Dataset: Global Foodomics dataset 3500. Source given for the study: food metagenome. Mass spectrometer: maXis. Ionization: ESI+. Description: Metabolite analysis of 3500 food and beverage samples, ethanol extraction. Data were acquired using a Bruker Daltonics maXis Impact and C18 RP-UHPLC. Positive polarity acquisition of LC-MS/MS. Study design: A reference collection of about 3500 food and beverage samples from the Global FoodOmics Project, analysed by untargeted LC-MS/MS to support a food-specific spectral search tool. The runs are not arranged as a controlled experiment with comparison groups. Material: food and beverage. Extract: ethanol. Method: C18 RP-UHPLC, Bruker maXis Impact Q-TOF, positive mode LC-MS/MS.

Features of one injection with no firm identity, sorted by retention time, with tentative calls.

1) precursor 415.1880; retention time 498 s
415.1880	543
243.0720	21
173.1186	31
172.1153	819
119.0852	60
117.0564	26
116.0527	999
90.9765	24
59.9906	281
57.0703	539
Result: Likely formula C18H36N2OS3 ([M+Na]+, ion C18H36N2NaOS3+). Another ion of the same compound would help confirm this.
Peak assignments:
  57.0703 = C4H9+
  59.9906 = CH2NS+
  116.0527 = C5H10NS+
  119.0852 = C9H11+
  172.1153 = C9H18NS+
  415.1880 = precursor

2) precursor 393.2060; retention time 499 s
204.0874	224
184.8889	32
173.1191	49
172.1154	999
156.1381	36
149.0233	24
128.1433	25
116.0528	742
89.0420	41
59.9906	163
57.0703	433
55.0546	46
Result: Likely formula C18H36N2OS3 ([M+H]+, ion C18H37N2OS3+).
Peak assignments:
  55.0546 = C4H7+
  57.0703 = C4H9+
  59.9906 = CH2NS+
  89.0420 = C4H9S+
  116.0528 = C5H10NS+
  172.1154 = C9H18NS+
  204.0874 = C9H18NS2+
Chance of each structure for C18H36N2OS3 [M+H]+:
  CCCCN(CCCC)C(=O)SSC(=S)N(CCCC)CCCC (in silico): 0.16
  CCCCN(CCCC)C(=S)S(=O)C(=S)N(CCCC)CCCC (in silico): 0.03
  something else: 0.81

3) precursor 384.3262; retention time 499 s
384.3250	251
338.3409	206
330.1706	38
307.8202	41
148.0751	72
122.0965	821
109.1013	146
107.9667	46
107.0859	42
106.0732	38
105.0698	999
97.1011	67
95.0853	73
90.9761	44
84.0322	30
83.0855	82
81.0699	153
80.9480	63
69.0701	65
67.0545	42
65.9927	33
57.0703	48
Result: Likely formula C26H41NO ([M+H]+, ion C26H42NO+). Class: Fatty Acyls.
Peak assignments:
  57.0703 = C4H9+
  67.0545 = C5H7+
  69.0701 = C5H9+
  81.0699 = C6H9+
  83.0855 = C6H11+
  95.0853 = C7H11+
  97.1011 = C7H13+
  105.0698 = C8H9+
  107.0859 = C8H11+
  109.1013 = C8H13+
  122.0965 = C8H12N+
  148.0751 = C9H10NO+
  384.3250 = precursor

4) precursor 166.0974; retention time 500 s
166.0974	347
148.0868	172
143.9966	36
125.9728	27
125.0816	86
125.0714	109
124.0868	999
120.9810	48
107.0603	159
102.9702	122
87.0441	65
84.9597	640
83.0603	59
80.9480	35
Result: Likely formula C8H11N3O ([M+H]+, ion C8H12N3O+).
Peak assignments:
  83.0603 = C4H7N2+
  107.0603 = C6H7N2+
  124.0868 = C6H10N3+
  125.0714 = C6H9N2O+
  148.0868 = C8H10N3+
  166.0974 = precursor
Chance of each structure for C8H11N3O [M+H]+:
  N-(2,4-diaminophenyl)acetamide, CC(=O)Nc1ccc(N)cc1N: 0.08
  CC(=O)Nc1cnc(C)nc1C (in silico): 0.05
  N-(2,5-dimethylpyrimidin-4-yl)acetamide, CC(=O)Nc1nc(C)ncc1C (in silico): 0.03
  something else: 0.84

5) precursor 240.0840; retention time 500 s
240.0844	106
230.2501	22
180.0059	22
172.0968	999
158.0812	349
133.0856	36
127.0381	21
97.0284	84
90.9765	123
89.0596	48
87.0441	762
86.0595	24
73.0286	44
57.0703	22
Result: Best ion formula, uncertain: C9H15NNaO5+. Another ion of the same compound would help confirm this.
Peak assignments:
  73.0286 = C3H5O2+
  87.0441 = C4H7O2+
  89.0596 = C4H9O2+
  97.0284 = C5H5O2+
  158.0812 = C7H12NO3+
  172.0968 = C8H14NO3+
  240.0844 = precursor

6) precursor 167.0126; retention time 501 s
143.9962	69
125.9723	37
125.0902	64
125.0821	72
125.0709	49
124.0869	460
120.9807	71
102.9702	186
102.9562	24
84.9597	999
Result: Reads as calcium adduct ion (CaC5H7N2O2+).

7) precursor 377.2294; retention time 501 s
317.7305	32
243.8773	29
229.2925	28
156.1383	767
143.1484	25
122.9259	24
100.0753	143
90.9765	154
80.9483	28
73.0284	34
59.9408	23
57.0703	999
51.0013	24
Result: Fragments with one fitting formula: 156.1383 C9H18NO+, 57.0703 C4H9+.

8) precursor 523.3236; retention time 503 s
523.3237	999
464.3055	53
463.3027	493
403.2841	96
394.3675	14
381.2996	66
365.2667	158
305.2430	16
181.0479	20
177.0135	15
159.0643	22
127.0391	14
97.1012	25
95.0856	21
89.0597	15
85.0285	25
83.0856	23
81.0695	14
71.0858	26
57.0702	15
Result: Likely formula C27H48O8 ([M+Na]+, ion C27H48NaO8+).
Peak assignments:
  71.0858 = C5H11+
  83.0856 = C6H11+
  85.0285 = C4H5O2+
  95.0856 = C7H11+
  97.1012 = C7H13+
  159.0643 = C7H11O4+
  181.0479 = C7H10NaO4+
  365.2667 = C20H38NaO4+
  381.2996 = C23H41O4+
  403.2841 = C25H39O4+
  463.3027 = C25H44NaO6+
  523.3237 = precursor
Chance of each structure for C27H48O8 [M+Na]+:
  2,3-diacetyloxypropyl 12-acetyloxyoctadecanoate, CCCCCCC(CCCCCCCCCCC(=O)OCC(COC(C)=O)OC(C)=O)OC(C)=O: 0.30
  1,3-diacetyloxypropan-2-yl 12-acetyloxyoctadecanoate, CCCCCCC(CCCCCCCCCCC(=O)OC(COC(C)=O)COC(C)=O)OC(C)=O: 0.13
  CCCCCCCC(CCCCCCCCCC(=O)OCC(COC(C)=O)OC(C)=O)OC(C)=O: 0.10
  2,3-diacetyloxypropyl 10-acetyloxyoctadecanoate, CCCCCCCCC(CCCCCCCCC(=O)OCC(COC(C)=O)OC(C)=O)OC(C)=O: 0.05
  2,3-diacetyloxypropyl 3-acetyloxyoctadecanoate, CCCCCCCCCCCCCCCC(CC(=O)OCC(COC(C)=O)OC(C)=O)OC(C)=O: 0.04
  something else: 0.38

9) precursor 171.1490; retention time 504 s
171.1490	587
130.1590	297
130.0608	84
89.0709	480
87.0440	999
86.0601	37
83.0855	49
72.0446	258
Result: Likely formula C9H18N2O ([M+H]+, ion C9H19N2O+).

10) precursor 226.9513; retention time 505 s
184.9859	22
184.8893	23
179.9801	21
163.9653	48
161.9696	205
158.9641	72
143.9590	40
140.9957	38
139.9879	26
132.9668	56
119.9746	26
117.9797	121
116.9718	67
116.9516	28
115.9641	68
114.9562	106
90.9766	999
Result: Likely inorganic or metal-containing ion.

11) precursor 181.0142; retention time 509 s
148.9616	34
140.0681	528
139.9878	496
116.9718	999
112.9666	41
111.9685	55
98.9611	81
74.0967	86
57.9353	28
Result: Likely inorganic or metal-containing ion.

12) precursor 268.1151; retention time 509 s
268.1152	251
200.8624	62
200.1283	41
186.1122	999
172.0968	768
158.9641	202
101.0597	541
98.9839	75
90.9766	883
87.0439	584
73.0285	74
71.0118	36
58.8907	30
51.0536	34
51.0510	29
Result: Fragments with one fitting formula: 101.0597 C5H9O2+, 87.0439 C4H7O2+, 73.0285 C3H5O2+.

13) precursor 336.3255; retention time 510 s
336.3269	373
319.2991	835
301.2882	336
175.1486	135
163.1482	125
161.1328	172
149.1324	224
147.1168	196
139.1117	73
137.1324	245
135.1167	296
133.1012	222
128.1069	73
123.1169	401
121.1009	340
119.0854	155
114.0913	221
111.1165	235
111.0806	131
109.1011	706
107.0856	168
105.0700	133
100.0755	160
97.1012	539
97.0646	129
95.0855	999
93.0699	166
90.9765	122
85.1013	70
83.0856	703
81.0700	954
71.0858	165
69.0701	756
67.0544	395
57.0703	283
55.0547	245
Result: A weak lead: FA 22:2 amide, C22H41NO, [M+H]+.
Peak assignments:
  55.0547 = C4H7+
  57.0703 = C4H9+
  67.0544 = C5H7+
  69.0701 = C5H9+
  71.0858 = C5H11+
  81.0700 = C6H9+
  83.0856 = C6H11+
  85.1013 = C6H13+
  93.0699 = C7H9+
  95.0855 = C7H11+
  97.0646 = C6H9O+
  97.1012 = C7H13+
  100.0755 = C5H10NO+
  105.0700 = C8H9+
  107.0856 = C8H11+
  109.1011 = C8H13+
  111.0806 = C7H11O+
  111.1165 = C8H15+
  114.0913 = C6H12NO+
  119.0854 = C9H11+
  121.1009 = C9H13+
  123.1169 = C9H15+
  128.1069 = C7H14NO+
  133.1012 = C10H13+
  135.1167 = C10H15+
  137.1324 = C10H17+
  139.1117 = C9H15O+
  147.1168 = C11H15+
  149.1324 = C11H17+
  161.1328 = C12H17+
  163.1482 = C12H19+
  175.1486 = C13H19+
  301.2882 = C22H37+
  319.2991 = C22H39O+
  336.3269 = precursor

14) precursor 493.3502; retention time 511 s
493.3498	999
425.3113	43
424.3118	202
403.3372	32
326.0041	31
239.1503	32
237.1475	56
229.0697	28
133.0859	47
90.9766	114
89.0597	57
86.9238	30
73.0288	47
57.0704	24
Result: Ion formula C27H50NaO6+; adduct and structure open.

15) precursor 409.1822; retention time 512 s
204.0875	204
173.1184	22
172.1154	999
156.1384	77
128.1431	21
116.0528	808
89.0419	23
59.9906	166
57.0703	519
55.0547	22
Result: Fragments with one fitting formula: 156.1384 C9H18NO+, 57.0703 C4H9+.

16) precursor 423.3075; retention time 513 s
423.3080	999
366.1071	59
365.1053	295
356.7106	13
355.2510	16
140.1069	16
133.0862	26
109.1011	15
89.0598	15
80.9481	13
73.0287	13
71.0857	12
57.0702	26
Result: Fragments with one fitting formula: 140.1069 C8H14NO+, 133.0862 C6H13O3+, 109.1011 C8H13+, 89.0598 C4H9O2+, 57.0702 C4H9+.
